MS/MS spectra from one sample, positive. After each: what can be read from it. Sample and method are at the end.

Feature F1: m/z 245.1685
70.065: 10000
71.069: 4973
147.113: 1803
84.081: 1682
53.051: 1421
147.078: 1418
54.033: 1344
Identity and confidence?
Likely formula C11H21N3O3 ([M+H]+, ion C11H22N3O3+). Class: Carboxylic acids and derivatives. The selected precursor is its M+1 isotope peak. (p = 0.92). Retention time: 12.9 min. CE 50.

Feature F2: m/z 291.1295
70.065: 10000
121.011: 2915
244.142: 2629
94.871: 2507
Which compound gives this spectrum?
Best ion formula, uncertain: C10H19N4O6+. (p = 0.60). Retention time: 14.2 min. CE 50.
Ranked candidates for C10H18N4O6 [M+H]+: Argininosuccinic acid, N=C(NCCCC(N)C(=O)O)NC(CC(=O)O)C(=O)O 0.37; something else 0.63
Fragment ions: 70.065 C4H8N+

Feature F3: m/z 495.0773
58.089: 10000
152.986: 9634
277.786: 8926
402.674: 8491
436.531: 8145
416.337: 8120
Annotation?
Likely inorganic or metal-containing ion. (p = 0.65). Retention time: 11.0 min. CE 50.

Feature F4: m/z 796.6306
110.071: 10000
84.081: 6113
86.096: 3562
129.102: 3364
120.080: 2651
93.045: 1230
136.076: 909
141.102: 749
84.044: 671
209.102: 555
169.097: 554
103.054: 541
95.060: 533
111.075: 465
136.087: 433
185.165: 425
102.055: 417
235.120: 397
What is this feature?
Small ions: 169.097 C8H13N2O2+, 141.102 C7H13N2O+, 136.076 C8H10NO+, 129.102 C6H13N2O+, 120.080 C8H10N+, 110.071 C5H8N3+, 103.054 C8H7+, 95.060 C5H7N2+, 93.045 C5H5N2+, 86.096 C5H12N+, 84.081 C5H10N+, 84.044 C4H6NO+. No formula scored well. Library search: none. The spectrum may be mixed. Retention time: 14.7 min. CE 50.

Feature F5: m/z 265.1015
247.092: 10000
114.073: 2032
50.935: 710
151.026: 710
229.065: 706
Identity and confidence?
Precursor loses H2O to 247.092. Formula candidates: C18H14FO+ (44% of fragment height). If right, neutral C18H13FO, [M+H]+. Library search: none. Retention time: 9.8 min. CE 50.

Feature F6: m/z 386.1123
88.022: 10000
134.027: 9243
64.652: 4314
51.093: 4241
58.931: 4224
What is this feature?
[M+H]+ of C14H19N5O6S, probably NC(CCSCC1OC(n2cnc3c(O)ncnc32)C(O)C1O)C(=O)O. (p = 0.76). Retention time: 10.5 min. CE 50.
Ranked candidates for C14H19N5O6S [M+H]+: NC(CCSCC1OC(n2cnc3c(O)ncnc32)C(O)C1O)C(=O)O 0.76; something else 0.24
Fragment ions: 134.027 C4H8NO2S+; 88.022 C3H6NS+

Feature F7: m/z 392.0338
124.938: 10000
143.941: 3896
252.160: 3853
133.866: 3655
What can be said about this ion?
Likely inorganic or metal-containing ion. (p = 0.65). Retention time: 10.9 min. CE 50.

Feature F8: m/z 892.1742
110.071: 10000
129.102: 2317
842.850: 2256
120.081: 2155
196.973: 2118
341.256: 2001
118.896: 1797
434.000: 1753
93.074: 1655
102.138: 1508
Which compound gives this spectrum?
Small ions: 129.102 C6H13N2O+, 120.081 C8H10N+, 110.071 C5H8N3+. No formula scored well. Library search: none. The spectrum may be mixed. Retention time: 12.6 min. CE 50.

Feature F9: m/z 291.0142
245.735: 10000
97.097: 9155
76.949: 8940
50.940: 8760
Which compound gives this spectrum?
Likely inorganic or metal-containing ion. (p = 0.65). Retention time: 10.3 min. CE 50.

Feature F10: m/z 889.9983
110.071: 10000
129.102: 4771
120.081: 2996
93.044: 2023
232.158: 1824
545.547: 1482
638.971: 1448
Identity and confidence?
Small ions: 129.102 C6H13N2O+, 120.081 C8H10N+, 110.071 C5H8N3+, 93.044 C5H5N2+. No formula scored well. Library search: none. Retention time: 12.5 min. CE 50.

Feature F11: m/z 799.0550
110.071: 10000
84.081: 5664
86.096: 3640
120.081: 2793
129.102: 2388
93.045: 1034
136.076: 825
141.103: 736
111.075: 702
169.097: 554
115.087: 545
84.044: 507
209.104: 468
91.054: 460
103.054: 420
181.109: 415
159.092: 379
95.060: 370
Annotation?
Small ions: 169.097 C8H13N2O2+, 136.076 C8H10NO+, 129.102 C6H13N2O+, 120.081 C8H10N+, 110.071 C5H8N3+, 93.045 C5H5N2+, 86.096 C5H12N+, 84.081 C5H10N+, 84.044 C4H6NO+. No formula scored well. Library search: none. The spectrum may be mixed. Retention time: 15.2 min. CE 50.

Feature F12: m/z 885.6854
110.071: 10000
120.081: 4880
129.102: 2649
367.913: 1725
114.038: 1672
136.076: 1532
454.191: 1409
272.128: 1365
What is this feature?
Small ions: 129.102 C6H13N2O+, 120.081 C8H10N+, 110.071 C5H8N3+. No formula scored well. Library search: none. Retention time: 14.2 min. CE 50.

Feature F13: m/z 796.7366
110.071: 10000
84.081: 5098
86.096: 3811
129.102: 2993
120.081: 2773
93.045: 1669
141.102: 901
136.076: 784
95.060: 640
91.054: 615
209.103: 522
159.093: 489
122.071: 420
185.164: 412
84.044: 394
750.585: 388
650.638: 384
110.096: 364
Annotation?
Small ions: 141.102 C7H13N2O+, 136.076 C8H10NO+, 129.102 C6H13N2O+, 120.081 C8H10N+, 110.071 C5H8N3+, 95.060 C5H7N2+, 93.045 C5H5N2+, 91.054 C7H7+, 86.096 C5H12N+, 84.081 C5H10N+. No formula scored well. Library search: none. Retention time: 13.8 min. CE 50.

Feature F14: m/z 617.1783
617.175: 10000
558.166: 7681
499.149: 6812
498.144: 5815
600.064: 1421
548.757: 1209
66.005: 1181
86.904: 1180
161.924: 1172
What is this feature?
Formula candidates: C29H33N2O11S+ (58% of fragment height). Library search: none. Retention time: 7.8 min. CE 50.

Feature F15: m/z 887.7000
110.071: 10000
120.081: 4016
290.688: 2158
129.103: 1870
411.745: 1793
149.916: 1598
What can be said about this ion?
Small ions: 120.081 C8H10N+, 110.071 C5H8N3+. No formula scored well. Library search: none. The spectrum may be mixed. Retention time: 15.8 min. CE 50.

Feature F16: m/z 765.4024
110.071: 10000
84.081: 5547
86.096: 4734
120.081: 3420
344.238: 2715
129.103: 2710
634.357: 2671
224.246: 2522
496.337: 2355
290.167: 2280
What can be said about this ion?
Small ions: 110.071 C5H8N3+, 86.096 C5H12N+, 84.081 C5H10N+. No formula scored well. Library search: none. Retention time: 15.0 min. CE 50.

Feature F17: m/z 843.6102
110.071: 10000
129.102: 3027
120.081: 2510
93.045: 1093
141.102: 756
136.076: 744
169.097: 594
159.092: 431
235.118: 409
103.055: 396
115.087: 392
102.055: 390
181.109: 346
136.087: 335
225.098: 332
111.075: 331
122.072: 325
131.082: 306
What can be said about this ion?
Small ions: 169.097 C8H13N2O2+, 141.102 C7H13N2O+, 136.076 C8H10NO+, 129.102 C6H13N2O+, 120.081 C8H10N+, 110.071 C5H8N3+, 93.045 C5H5N2+. No formula scored well. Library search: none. The spectrum may be mixed. Retention time: 15.1 min. CE 50.

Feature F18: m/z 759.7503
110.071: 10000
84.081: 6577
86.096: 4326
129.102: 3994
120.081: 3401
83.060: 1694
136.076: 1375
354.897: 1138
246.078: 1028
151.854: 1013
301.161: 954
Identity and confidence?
Small ions: 136.076 C8H10NO+, 129.102 C6H13N2O+, 120.081 C8H10N+, 110.071 C5H8N3+, 86.096 C5H12N+, 84.081 C5H10N+, 83.060 C4H7N2+. No formula scored well. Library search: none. The spectrum may be mixed. Retention time: 14.1 min. CE 50.

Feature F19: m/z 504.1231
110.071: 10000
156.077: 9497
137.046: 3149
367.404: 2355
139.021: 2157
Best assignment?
Small ions: 156.077 C6H10N3O2+, 110.071 C5H8N3+. Formula candidates: C24H19FN7O3S+ (86% of fragment height). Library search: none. Retention time: 12.0 min. CE 50.

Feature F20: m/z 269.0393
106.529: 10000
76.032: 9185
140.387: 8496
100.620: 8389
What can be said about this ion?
Ion formula C6H15NaO8P+; adduct and structure open. Another ion of the same compound would help confirm this. Some main peaks are unassigned, so the spectrum may be mixed. Retention time: 10.5 min. CE 50.

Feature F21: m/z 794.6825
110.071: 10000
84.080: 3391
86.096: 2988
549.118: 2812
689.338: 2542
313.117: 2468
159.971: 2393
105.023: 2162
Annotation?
Small ions: 110.071 C5H8N3+, 86.096 C5H12N+, 84.080 C5H10N+. No formula scored well. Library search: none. The spectrum may be mixed. Retention time: 15.7 min. CE 50.

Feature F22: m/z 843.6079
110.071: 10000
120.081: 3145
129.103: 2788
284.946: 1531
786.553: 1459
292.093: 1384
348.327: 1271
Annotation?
Small ions: 120.081 C8H10N+, 110.071 C5H8N3+. No formula scored well. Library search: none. Retention time: 12.8 min. CE 50.

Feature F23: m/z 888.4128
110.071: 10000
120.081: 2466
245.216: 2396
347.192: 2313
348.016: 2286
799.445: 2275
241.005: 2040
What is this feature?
Small ions: 120.081 C8H10N+, 110.071 C5H8N3+. No formula scored well. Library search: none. The spectrum may be mixed. Retention time: 14.9 min. CE 50.

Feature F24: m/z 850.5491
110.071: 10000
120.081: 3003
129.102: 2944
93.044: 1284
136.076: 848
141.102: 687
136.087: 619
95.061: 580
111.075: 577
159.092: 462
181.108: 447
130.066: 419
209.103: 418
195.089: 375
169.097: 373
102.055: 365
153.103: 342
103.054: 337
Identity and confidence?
Small ions: 141.102 C7H13N2O+, 136.087 C7H10N3+, 136.076 C8H10NO+, 129.102 C6H13N2O+, 120.081 C8H10N+, 110.071 C5H8N3+, 95.061 C5H7N2+. No formula scored well. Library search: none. The spectrum may be mixed. Retention time: 16.7 min. CE 50.

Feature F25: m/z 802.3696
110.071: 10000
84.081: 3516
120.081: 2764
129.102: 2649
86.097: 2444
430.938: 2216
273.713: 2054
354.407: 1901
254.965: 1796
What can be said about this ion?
Small ions: 129.102 C6H13N2O+, 110.071 C5H8N3+, 86.097 C5H12N+, 84.081 C5H10N+. No formula scored well. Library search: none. Retention time: 14.4 min. CE 50.

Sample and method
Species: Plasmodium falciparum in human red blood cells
Mass spectrometer: Thermo Orbitrap Exploris 240
Material: red blood cells
Treatment: vehicle (DMSO)
Health: infected
Time: 12 h
Strain: PfD7-GFP
Sample: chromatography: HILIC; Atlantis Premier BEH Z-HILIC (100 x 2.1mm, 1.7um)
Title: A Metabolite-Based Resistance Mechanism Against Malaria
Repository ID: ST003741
